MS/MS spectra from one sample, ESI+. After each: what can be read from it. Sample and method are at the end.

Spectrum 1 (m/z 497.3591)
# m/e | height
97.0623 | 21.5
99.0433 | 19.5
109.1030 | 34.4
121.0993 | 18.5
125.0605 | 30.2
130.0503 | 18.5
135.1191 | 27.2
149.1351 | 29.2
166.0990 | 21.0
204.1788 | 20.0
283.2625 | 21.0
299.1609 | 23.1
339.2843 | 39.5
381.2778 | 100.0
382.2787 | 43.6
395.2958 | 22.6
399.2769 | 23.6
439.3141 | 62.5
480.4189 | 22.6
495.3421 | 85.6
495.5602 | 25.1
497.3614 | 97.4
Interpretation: Ranked ion formulas (unconfirmed): C27H49N2O6+ 0.10. Fragments with one fitting formula: 130.0503 C5H8NO3+, 125.0605 C7H9O2+. Eluted at 469 s.

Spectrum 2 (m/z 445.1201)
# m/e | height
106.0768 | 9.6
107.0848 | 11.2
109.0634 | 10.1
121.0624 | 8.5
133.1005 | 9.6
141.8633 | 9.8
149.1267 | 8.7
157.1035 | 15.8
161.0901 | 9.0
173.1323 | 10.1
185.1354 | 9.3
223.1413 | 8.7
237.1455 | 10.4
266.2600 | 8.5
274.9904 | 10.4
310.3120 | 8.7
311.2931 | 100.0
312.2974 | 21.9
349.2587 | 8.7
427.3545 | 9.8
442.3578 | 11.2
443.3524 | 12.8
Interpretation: Fragments with one fitting formula: 173.1323 C13H17+, 107.0848 C8H11+. Eluted at 470 s.

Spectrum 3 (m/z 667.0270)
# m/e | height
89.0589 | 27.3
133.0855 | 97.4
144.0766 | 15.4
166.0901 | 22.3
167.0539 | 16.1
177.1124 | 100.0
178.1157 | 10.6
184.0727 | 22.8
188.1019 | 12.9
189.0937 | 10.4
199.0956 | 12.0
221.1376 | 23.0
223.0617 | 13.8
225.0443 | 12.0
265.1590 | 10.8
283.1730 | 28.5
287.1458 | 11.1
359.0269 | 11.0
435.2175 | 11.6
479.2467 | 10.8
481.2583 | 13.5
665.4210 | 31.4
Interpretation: Fragments with one fitting formula: 89.0589 C4H9O2+. Often a marker: 89.0589 (polyethylene glycol unit); isomers are possible. Eluted at 473 s.

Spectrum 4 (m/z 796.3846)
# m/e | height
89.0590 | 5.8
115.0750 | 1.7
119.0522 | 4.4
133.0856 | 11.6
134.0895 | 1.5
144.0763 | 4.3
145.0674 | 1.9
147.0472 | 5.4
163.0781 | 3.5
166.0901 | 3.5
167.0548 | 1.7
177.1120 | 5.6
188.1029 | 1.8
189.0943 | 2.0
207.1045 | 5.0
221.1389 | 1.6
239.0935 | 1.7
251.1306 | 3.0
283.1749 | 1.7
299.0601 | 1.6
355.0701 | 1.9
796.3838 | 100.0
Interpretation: Fragments with one fitting formula: 144.0763 C5H10N3O2+, 89.0590 C4H9O2+. Often a marker: 89.0590 (polyethylene glycol unit); isomers are possible. Eluted at 483 s.

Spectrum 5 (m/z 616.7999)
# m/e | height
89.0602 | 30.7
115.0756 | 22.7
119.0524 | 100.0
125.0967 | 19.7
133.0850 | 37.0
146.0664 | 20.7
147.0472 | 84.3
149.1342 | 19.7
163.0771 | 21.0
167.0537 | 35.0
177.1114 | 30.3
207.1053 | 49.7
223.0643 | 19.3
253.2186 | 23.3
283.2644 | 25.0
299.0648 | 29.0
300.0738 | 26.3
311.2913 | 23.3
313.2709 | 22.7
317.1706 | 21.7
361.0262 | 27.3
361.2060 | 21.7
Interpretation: Fragments with one fitting formula: 125.0967 C8H13O+, 89.0602 C4H9O2+. Often a marker: 89.0602 (polyethylene glycol unit); isomers are possible. Eluted at 494 s.

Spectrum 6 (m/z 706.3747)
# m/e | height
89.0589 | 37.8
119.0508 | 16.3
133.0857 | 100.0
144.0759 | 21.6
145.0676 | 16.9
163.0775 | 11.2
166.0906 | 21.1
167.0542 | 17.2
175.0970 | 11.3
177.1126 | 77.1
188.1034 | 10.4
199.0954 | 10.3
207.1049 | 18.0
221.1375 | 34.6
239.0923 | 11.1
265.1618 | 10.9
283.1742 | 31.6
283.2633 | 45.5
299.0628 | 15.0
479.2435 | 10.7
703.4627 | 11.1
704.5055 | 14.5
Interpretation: Fragments with one fitting formula: 144.0759 C5H10N3O2+, 89.0589 C4H9O2+. Often a marker: 89.0589 (polyethylene glycol unit); isomers are possible. Eluted at 502 s.

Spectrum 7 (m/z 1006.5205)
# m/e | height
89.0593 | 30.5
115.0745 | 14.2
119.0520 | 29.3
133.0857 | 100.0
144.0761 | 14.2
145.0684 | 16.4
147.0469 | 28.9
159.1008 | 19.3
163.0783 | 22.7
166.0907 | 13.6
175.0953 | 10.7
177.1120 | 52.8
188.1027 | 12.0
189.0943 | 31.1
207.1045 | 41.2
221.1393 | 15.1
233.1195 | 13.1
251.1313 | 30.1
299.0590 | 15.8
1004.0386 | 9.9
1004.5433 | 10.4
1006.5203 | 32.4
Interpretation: Fragments with one fitting formula: 144.0761 C5H10N3O2+, 89.0593 C4H9O2+. Often a marker: 89.0593 (polyethylene glycol unit); isomers are possible. Eluted at 503 s.

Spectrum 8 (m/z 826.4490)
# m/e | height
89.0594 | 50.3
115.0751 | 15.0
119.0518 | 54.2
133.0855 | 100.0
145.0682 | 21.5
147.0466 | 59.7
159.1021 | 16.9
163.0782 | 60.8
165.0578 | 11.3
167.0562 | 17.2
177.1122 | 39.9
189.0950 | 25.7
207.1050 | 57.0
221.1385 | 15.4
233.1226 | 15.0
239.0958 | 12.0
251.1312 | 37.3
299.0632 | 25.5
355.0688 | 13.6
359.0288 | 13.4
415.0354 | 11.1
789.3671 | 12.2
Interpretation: Fragments with one fitting formula: 159.1021 C8H15O3+, 89.0594 C4H9O2+. Often a marker: 89.0594 (polyethylene glycol unit); isomers are possible. Eluted at 513 s.

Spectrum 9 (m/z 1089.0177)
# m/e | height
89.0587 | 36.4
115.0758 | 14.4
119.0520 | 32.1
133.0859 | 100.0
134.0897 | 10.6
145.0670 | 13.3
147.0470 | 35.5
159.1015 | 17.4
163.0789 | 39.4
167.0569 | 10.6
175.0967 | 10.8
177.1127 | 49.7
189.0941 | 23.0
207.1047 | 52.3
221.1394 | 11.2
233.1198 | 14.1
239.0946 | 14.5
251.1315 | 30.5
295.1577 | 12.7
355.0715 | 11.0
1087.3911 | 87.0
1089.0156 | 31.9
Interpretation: Fragments with one fitting formula: 115.0758 C6H11O2+. Eluted at 551 s.

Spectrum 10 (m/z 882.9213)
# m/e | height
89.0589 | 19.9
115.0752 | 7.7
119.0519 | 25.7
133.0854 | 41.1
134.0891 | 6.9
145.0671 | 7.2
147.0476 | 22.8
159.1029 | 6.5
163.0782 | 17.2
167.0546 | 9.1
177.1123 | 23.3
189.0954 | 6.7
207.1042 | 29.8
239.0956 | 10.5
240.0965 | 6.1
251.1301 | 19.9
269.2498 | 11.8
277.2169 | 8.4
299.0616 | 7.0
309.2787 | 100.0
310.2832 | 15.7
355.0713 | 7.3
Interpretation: Fragments with one fitting formula: 89.0589 C4H9O2+. Often a marker: 89.0589 (polyethylene glycol unit); isomers are possible. Eluted at 567 s.

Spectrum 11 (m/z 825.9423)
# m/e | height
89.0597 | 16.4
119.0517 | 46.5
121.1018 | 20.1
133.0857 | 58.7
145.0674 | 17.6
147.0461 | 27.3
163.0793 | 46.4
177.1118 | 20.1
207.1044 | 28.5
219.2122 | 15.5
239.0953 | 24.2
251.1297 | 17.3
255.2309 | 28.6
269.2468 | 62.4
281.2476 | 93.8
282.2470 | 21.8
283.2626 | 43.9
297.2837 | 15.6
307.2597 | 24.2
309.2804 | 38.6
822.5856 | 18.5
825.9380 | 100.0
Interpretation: Fragments with one fitting formula: 121.1018 C9H13+, 89.0597 C4H9O2+. Often a marker: 89.0597 (polyethylene glycol unit); isomers are possible. Eluted at 571 s.

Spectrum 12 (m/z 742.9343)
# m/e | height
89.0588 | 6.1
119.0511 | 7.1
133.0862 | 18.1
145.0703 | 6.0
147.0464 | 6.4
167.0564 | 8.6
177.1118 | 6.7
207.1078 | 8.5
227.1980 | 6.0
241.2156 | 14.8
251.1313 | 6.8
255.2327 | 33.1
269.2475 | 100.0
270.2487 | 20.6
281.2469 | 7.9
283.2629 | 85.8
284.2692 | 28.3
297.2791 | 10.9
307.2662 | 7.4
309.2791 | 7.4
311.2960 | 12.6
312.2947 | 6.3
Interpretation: Fragments with one fitting formula: 89.0588 C4H9O2+. Eluted at 579 s.

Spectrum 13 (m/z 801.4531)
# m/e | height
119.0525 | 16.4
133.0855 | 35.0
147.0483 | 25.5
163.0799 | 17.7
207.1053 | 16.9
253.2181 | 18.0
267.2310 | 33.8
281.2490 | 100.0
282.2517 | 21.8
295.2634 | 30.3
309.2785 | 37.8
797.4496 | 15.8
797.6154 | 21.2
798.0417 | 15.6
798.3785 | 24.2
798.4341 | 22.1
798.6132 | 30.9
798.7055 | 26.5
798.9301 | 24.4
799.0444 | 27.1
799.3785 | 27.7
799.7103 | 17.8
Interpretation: Unassigned. Eluted at 583 s.

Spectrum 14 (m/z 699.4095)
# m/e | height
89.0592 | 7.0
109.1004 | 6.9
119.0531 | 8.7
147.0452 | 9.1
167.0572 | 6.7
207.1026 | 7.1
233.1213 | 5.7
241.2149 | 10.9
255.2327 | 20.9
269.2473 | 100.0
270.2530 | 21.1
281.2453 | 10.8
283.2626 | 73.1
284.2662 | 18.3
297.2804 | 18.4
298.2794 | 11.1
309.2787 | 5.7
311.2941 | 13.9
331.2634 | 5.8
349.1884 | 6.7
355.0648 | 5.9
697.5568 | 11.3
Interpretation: Ranked ion formulas (unconfirmed): C42H56FN4O2S+ 0.13. Fragments with one fitting formula: 89.0592 C4H9O2+. Eluted at 584 s.

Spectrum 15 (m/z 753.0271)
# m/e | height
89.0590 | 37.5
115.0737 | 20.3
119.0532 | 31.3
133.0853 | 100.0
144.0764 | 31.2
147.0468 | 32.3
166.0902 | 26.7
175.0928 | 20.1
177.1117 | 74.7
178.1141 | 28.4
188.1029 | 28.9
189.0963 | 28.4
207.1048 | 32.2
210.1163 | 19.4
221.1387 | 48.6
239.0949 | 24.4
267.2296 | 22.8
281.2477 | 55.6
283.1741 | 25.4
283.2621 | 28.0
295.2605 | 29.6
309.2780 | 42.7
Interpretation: Fragments with one fitting formula: 144.0764 C5H10N3O2+, 89.0590 C4H9O2+. Often a marker: 89.0590 (polyethylene glycol unit); isomers are possible. Eluted at 586 s.

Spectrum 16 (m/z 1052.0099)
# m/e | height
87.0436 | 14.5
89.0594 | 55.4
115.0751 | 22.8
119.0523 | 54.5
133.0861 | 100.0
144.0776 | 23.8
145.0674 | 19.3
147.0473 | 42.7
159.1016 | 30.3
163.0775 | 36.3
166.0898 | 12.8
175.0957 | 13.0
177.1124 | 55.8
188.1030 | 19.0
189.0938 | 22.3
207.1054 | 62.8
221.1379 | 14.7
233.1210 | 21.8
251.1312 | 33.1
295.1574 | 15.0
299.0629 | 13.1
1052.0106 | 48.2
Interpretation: Fragments with one fitting formula: 89.0594 C4H9O2+, 87.0436 C4H7O2+. Often a marker: 89.0594 (polyethylene glycol unit); isomers are possible. Eluted at 587 s.

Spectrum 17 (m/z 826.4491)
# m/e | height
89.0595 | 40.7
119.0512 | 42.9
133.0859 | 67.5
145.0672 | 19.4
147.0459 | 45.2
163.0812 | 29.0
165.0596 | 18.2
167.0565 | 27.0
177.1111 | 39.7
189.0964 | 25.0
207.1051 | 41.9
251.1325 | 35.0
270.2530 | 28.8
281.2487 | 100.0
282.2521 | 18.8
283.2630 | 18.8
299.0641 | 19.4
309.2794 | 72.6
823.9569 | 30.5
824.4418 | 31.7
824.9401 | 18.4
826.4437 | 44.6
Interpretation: Fragments with one fitting formula: 89.0595 C4H9O2+. Often a marker: 89.0595 (polyethylene glycol unit); isomers are possible. Eluted at 596 s.

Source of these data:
Organism: Homo sapiens
Mass spectrometer: maXis
Preparation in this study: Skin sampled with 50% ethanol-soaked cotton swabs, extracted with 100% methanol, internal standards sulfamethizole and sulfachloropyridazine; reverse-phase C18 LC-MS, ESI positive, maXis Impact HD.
Sample metadata: material: hand skin swab; clinical group: transplant recipients, chronic illness; treatment: immunosuppressant therapy after organ transplant; method: reverse phase C18, ESI positive, maXis Impact HD; extract: methanol 100%; time: clinic visit; side: Left
Title: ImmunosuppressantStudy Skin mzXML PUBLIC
